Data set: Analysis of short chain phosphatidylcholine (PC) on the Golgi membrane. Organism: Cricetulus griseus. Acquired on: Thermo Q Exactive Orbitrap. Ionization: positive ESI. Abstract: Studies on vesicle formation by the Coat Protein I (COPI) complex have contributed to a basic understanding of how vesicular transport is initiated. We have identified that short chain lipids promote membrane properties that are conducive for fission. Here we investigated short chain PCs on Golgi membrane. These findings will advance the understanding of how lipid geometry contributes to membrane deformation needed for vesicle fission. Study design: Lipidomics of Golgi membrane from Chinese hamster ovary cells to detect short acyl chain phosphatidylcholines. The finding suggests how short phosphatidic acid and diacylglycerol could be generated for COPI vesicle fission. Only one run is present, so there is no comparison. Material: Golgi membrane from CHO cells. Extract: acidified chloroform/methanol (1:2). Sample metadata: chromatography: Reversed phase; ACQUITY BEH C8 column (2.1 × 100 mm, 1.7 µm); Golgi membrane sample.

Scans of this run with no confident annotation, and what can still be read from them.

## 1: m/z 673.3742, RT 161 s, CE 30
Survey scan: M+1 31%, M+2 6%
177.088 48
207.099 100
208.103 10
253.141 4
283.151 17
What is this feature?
Candidate ion formulas, none certain: C33H59N2O8P2+ 0.10. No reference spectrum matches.

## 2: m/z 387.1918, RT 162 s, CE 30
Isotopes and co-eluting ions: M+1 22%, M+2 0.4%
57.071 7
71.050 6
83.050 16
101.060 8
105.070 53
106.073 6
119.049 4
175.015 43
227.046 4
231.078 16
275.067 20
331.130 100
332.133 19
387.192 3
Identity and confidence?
Precursor loses C4H8 to 331.130. Low-mass fragments fit 105.070 C8H9+, 101.060 C5H9O2+, 83.050 C5H7O+, 71.050 C4H7O+. Candidate ion formulas, none certain: C13H33N4O5P2+ 0.20. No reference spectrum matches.

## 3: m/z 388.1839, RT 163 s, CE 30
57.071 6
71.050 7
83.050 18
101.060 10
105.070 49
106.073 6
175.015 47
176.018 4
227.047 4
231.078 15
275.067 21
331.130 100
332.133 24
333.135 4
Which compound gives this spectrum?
Low-mass fragments fit 105.070 C8H9+, 101.060 C5H9O2+, 83.050 C5H7O+, 71.050 C4H7O+. No formula scored well. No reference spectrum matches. The spectrum may be mixed.

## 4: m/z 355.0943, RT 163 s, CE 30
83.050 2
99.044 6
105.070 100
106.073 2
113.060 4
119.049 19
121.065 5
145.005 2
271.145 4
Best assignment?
Low-mass fragments fit 121.065 C8H9O+, 105.070 C8H9+, 99.044 C5H7O2+. Candidate ion formulas, none certain: C17H20ClO6+ 0.43; C21H16NaO4+ 0.15. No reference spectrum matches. The spectrum may be mixed.

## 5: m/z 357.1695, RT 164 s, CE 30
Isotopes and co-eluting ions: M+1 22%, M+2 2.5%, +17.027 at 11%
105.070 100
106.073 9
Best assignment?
C21H25O5+; most likely C21H24O5 as [M+H]+. No structure assigned. Estimated probability 0.73.
Ranked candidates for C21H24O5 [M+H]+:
- Cc1ccc(C2OC(CO)C3OC(c4ccc(C)cc4)OCC3O2)cc1 (in silico) (12%)
- not listed (88%)
Annotated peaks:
- m/z 105.070 C8H9+

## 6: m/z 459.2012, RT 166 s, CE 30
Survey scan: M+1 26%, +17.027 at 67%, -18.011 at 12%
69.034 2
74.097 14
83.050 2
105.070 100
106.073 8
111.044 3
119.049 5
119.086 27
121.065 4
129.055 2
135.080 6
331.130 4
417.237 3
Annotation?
Low-mass fragments fit 135.080 C9H11O+, 119.086 C9H11+, 105.070 C8H9+, 74.097 C4H12N+. No formula scored well. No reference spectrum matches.

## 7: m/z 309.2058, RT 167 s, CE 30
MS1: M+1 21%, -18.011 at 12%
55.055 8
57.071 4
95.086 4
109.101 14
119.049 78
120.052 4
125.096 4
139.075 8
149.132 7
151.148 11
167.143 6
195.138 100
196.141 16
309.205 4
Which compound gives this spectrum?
C18H29O4+; most likely C18H28O4 as [M+H]+. No structure assigned. Estimated probability 0.78.
Annotated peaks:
- m/z 309.205 precursor
- m/z 195.138 C12H19O2+
- m/z 167.143 C11H19O+
- m/z 151.148 C11H19+
- m/z 149.132 C11H17+
- m/z 139.075 C8H11O2+
- m/z 119.049 C8H7O+
- m/z 109.101 C8H13+
- m/z 55.055 C4H7+

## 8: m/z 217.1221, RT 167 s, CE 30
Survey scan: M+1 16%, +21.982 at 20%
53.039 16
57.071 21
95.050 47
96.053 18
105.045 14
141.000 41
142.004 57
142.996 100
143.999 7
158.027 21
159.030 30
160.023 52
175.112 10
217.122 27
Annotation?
The ion is C14H17O2+. May be an in-source fragment. Some main peaks are unassigned, so the spectrum may be mixed.
